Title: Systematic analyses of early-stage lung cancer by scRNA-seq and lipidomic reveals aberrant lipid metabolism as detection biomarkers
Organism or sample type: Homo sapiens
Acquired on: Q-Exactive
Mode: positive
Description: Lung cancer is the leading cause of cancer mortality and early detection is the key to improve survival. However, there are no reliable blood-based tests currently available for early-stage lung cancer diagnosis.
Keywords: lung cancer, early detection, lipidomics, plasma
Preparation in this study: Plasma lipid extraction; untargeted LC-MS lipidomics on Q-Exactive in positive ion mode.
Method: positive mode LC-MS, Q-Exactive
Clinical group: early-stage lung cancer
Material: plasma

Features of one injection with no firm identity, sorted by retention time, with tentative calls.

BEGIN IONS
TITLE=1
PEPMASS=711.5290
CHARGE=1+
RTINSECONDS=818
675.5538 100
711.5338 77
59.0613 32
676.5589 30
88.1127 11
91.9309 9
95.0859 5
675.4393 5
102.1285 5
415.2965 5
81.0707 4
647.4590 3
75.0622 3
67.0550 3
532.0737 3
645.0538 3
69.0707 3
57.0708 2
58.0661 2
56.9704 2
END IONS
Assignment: Mass differences fit HCl to 675.5538. Fragments with one fitting formula: 95.0859 C7H11+, 88.1127 C5H14N+, 59.0613 C2H7N2+.

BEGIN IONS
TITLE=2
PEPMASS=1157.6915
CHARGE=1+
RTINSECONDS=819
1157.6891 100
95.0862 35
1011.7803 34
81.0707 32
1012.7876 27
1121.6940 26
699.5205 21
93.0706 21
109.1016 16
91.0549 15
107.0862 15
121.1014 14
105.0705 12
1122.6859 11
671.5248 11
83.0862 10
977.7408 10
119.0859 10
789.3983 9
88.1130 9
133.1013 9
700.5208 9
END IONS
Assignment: Fragments with one fitting formula: 121.1014 C9H13+, 109.1016 C8H13+, 107.0862 C8H11+, 105.0705 C8H9+, 95.0862 C7H11+, 93.0706 C7H9+, 91.0549 C7H7+, 81.0707 C6H9+. Possible markers: 91.0549 (benzyl or tropylium).

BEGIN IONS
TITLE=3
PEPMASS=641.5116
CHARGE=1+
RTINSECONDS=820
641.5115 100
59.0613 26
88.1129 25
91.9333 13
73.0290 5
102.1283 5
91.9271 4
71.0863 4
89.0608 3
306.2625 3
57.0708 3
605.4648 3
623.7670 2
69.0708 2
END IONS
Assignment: Composition C39H70NaO5+; not identified further. Another ion of the same compound would help confirm this.

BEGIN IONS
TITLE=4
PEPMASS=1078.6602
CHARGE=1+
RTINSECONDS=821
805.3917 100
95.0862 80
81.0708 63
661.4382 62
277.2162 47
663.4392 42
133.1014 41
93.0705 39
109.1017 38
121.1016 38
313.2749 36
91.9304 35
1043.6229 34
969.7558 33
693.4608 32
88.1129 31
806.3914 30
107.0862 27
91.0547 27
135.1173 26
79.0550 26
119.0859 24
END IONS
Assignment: Mass differences fit H2O + NH3 to 1043.6229. Fragments with one fitting formula: 133.1014 C10H13+, 121.1016 C9H13+, 109.1017 C8H13+, 107.0862 C8H11+, 95.0862 C7H11+, 93.0705 C7H9+, 88.1129 C5H14N+, 81.0708 C6H9+.

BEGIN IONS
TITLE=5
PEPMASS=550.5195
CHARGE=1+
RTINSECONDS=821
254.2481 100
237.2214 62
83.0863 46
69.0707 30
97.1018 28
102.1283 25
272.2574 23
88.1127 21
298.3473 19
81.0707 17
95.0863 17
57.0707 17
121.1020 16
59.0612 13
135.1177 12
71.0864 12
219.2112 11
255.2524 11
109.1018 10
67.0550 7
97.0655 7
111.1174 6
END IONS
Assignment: Tentative composition C35H68NO3+.

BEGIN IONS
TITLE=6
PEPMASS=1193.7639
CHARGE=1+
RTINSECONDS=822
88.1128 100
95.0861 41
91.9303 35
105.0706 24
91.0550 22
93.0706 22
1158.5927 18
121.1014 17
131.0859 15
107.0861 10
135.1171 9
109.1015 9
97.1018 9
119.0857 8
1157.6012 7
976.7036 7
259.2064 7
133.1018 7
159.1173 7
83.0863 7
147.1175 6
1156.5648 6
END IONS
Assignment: Likely formula C64H105NO18 ([M+NH4]+, ion C64H109N2O18+).
Chance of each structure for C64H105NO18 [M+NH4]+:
- CCC=CCC=CCC=CCC=CCC=CCC=CCC=CCC=CCC=CCCCCCC(=O)NC(COC1OC(CO)C(OC2OC(CO)C(OC3OC(CO)C(O)C(O)C3O)C(O)C2O)C(O)C1O)C(O)CCCCCCCCC: 0.07
- CCC=CCC=CCC=CCC=CCC=CCC=CCC=CCCCCCC(=O)NC(COC1OC(CO)C(OC2OC(CO)C(OC3OC(CO)C(O)C(O)C3O)C(O)C2O)C(O)C1O)C(O)C=CCCC=CCCCCCCCCC: 0.05
- something else: 0.88

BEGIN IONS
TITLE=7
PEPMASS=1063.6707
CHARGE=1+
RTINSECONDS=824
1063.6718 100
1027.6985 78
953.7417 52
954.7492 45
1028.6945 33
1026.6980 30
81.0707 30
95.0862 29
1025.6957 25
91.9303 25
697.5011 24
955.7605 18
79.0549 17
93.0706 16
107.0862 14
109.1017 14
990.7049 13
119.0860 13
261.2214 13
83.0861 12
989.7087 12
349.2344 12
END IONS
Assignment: Mass differences fit HCl to 1027.6985. Fragments with one fitting formula: 119.0860 C9H11+, 109.1017 C8H13+, 107.0862 C8H11+, 95.0862 C7H11+, 93.0706 C7H9+, 83.0861 C6H11+, 81.0707 C6H9+, 79.0549 C6H7+.

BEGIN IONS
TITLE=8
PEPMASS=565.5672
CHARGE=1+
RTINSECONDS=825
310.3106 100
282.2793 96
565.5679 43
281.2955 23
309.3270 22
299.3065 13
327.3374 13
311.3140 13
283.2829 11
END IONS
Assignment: Likely N-[2-(hexadecanoylamino)ethyl]octadecanamide, CCCCCCCCCCCCCCCCCC(=O)NCCNC(=O)CCCCCCCCCCCCCCC or a close isomer (C36H72N2O2, [M+H]+).
Chance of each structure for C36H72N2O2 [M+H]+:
- N-[2-(hexadecanoylamino)ethyl]octadecanamide, CCCCCCCCCCCCCCCCCC(=O)NCCNC(=O)CCCCCCCCCCCCCCC: 0.73
- something else: 0.27

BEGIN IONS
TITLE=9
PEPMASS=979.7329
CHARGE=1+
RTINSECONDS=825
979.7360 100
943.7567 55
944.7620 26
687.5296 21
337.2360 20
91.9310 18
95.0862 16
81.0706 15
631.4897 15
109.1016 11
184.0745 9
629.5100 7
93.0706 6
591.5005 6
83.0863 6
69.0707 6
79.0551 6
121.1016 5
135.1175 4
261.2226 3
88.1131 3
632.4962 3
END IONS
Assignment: Mass differences fit HCl to 943.7567. Fragments with one fitting formula: 121.1016 C9H13+, 109.1016 C8H13+, 95.0862 C7H11+, 93.0706 C7H9+, 83.0863 C6H11+, 81.0706 C6H9+, 79.0551 C6H7+, 69.0707 C5H9+.

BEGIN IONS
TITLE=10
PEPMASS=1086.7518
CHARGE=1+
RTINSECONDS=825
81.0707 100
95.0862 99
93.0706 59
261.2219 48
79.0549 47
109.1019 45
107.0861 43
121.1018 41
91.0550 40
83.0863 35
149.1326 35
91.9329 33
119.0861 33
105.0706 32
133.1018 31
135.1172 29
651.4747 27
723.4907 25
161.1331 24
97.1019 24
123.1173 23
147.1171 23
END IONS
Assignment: Fragments with one fitting formula: 121.1018 C9H13+, 109.1019 C8H13+, 107.0861 C8H11+, 95.0862 C7H11+, 93.0706 C7H9+, 91.0550 C7H7+, 81.0707 C6H9+, 79.0549 C6H7+. Possible markers: 91.0550 (benzyl or tropylium).

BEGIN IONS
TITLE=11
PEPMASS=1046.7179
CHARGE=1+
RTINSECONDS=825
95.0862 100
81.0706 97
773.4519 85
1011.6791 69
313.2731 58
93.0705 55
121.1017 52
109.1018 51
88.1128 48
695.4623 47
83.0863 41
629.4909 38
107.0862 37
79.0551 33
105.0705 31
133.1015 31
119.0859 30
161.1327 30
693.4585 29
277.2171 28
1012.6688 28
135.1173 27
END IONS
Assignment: Fragments with one fitting formula: 121.1017 C9H13+, 109.1018 C8H13+, 107.0862 C8H11+, 95.0862 C7H11+, 93.0705 C7H9+, 88.1128 C5H14N+, 83.0863 C6H11+, 81.0706 C6H9+.

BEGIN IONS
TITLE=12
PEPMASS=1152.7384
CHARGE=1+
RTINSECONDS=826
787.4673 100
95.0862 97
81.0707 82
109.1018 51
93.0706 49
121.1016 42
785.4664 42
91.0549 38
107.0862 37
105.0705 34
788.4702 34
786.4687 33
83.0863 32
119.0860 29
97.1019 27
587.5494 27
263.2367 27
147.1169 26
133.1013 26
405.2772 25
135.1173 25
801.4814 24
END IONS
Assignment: Fragments with one fitting formula: 121.1016 C9H13+, 109.1018 C8H13+, 107.0862 C8H11+, 105.0705 C8H9+, 95.0862 C7H11+, 93.0706 C7H9+, 91.0549 C7H7+, 81.0707 C6H9+. Possible markers: 91.0549 (benzyl or tropylium).

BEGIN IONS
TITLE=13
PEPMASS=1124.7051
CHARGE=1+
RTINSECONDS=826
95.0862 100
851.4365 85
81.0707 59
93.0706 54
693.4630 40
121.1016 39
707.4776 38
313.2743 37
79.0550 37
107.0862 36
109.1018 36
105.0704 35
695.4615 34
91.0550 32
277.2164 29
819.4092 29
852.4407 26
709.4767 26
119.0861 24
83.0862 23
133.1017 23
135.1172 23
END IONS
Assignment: Fragments with one fitting formula: 121.1016 C9H13+, 109.1018 C8H13+, 107.0862 C8H11+, 105.0704 C8H9+, 95.0862 C7H11+, 93.0706 C7H9+, 81.0707 C6H9+, 79.0550 C6H7+.

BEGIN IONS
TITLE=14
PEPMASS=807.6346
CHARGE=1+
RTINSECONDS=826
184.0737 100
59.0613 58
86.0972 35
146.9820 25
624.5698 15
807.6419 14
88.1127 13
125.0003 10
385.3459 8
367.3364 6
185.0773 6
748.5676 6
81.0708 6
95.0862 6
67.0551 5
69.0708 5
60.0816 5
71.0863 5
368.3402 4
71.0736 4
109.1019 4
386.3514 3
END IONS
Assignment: Tentative composition C45H89N2NaO6P+.

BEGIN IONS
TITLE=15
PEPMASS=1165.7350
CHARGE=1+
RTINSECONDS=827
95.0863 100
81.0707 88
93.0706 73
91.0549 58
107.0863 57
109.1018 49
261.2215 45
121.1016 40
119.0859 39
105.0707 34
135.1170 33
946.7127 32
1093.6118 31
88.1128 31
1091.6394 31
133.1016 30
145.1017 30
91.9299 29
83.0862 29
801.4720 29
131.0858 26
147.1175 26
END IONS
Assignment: Fragments with one fitting formula: 121.1016 C9H13+, 119.0859 C9H11+, 109.1018 C8H13+, 107.0863 C8H11+, 95.0863 C7H11+, 93.0706 C7H9+, 91.0549 C7H7+, 81.0707 C6H9+. Possible markers: 91.0549 (benzyl or tropylium).

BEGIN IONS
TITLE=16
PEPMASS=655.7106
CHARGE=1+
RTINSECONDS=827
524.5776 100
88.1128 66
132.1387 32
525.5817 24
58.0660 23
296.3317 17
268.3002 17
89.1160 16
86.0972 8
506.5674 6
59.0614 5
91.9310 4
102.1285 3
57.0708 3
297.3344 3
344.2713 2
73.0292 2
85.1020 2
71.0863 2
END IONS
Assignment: Fragments with one fitting formula: 132.1387 C7H18NO+, 88.1128 C5H14N+, 86.0972 C5H12N+, 59.0614 C2H7N2+, 58.0660 C3H8N+.

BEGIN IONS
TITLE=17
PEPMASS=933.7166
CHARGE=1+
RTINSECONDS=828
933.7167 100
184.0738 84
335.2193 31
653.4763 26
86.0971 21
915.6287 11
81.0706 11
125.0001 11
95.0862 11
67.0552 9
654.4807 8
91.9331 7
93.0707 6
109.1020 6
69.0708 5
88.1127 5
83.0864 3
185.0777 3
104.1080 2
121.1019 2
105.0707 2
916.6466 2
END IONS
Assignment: Fragments with one fitting formula: 109.1020 C8H13+, 95.0862 C7H11+, 93.0707 C7H9+, 88.1127 C5H14N+, 86.0971 C5H12N+, 81.0706 C6H9+, 69.0708 C5H9+, 67.0552 C5H7+.

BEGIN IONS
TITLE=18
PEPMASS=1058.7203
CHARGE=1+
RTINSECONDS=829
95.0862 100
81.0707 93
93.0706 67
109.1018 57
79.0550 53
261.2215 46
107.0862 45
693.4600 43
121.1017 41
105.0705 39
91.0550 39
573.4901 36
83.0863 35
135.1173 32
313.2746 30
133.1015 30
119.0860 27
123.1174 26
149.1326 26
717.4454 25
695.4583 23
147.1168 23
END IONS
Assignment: Fragments with one fitting formula: 121.1017 C9H13+, 109.1018 C8H13+, 107.0862 C8H11+, 105.0705 C8H9+, 95.0862 C7H11+, 93.0706 C7H9+, 81.0707 C6H9+, 79.0550 C6H7+.

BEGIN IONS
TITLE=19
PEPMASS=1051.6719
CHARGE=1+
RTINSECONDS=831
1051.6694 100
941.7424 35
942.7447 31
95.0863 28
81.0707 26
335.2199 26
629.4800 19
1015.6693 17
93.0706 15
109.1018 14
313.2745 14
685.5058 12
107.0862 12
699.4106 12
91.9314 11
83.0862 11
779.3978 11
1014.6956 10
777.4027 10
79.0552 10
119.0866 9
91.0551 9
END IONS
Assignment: Fragments with one fitting formula: 119.0866 C9H11+, 109.1018 C8H13+, 107.0862 C8H11+, 95.0863 C7H11+, 93.0706 C7H9+, 83.0862 C6H11+, 81.0707 C6H9+, 79.0552 C6H7+.

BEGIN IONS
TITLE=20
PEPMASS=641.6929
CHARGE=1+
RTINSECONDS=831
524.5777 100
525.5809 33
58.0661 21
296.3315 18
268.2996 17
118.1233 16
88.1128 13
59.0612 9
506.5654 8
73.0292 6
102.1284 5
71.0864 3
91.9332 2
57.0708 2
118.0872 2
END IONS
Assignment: Fragments with one fitting formula: 118.1233 C6H16NO+, 88.1128 C5H14N+, 73.0292 C3H5O2+, 59.0612 C2H7N2+, 58.0661 C3H8N+.

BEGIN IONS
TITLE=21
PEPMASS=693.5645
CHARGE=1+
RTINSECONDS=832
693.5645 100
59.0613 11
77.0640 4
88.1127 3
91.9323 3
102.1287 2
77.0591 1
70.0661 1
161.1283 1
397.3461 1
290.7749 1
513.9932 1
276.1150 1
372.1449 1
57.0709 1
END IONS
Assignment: Composition C40H78NaO7+; not identified further. Another ion of the same compound would help confirm this.

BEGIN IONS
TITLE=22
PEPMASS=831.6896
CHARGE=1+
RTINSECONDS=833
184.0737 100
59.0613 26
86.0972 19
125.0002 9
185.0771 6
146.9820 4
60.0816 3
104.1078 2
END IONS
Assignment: Tentative composition C47H96N2O7P+. Another ion of the same compound would help confirm this.
